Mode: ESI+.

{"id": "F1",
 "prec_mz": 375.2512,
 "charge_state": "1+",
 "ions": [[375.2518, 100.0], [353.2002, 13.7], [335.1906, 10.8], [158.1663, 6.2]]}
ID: The ion is C21H36NaO4+. Another ion of the same compound would help confirm this. Observed at 413 s.

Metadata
Sample origin: Mus musculus
Instrument: Q Exactive
Study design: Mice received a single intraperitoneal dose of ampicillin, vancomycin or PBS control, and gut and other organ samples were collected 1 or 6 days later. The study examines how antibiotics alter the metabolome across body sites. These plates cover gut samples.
Extract: methanol-water (1:1)
Method: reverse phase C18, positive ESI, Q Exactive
Dataset: ABX 3D Mouse Plates 1-16
Repository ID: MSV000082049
